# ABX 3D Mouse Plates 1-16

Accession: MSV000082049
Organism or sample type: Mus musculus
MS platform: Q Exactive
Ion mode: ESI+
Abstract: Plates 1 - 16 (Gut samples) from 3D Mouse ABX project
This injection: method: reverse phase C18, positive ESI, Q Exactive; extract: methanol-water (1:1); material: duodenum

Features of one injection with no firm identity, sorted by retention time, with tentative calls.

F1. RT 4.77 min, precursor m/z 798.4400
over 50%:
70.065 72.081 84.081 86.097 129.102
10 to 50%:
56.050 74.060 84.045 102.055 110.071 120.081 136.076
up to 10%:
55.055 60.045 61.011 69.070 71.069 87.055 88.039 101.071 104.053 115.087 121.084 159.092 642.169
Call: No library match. Formula: undetermined. Fragments with one fitting formula: 159.092 C10H11N2+, 136.076 C8H10NO+, 120.081 C8H10N+, 110.071 C5H8N3+, 102.055 C4H8NO2+, 101.071 C4H9N2O+, 86.097 C5H12N+, 84.081 C5H10N+, 84.045 C4H6NO+, 74.060 C3H8NO+, 72.081 C4H10N+, 70.065 C4H8N+, 60.045 C2H6NO+, 56.050 C3H6N+, 55.055 C4H7+.

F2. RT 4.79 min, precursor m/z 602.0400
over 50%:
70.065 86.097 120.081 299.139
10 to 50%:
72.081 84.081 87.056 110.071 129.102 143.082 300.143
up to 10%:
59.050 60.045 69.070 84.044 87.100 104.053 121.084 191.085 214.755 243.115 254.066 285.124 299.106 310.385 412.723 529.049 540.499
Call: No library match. Formula: undetermined. Fragments with one fitting formula: 143.082 C6H11N2O2+, 120.081 C8H10N+, 110.071 C5H8N3+, 87.056 C3H7N2O+, 86.097 C5H12N+, 84.081 C5H10N+, 72.081 C4H10N+, 70.065 C4H8N+, 60.045 C2H6NO+.

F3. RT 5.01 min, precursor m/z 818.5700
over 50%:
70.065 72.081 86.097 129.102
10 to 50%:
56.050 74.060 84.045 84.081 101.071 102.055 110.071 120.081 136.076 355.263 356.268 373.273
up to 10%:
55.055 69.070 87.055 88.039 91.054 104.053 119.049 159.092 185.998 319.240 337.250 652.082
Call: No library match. Formula: undetermined. Fragments with one fitting formula: 136.076 C8H10NO+, 120.081 C8H10N+, 110.071 C5H8N3+, 102.055 C4H8NO2+, 101.071 C4H9N2O+, 86.097 C5H12N+, 84.081 C5H10N+, 84.045 C4H6NO+, 74.060 C3H8NO+, 72.081 C4H10N+, 70.065 C4H8N+, 69.070 C5H9+, 56.050 C3H6N+.
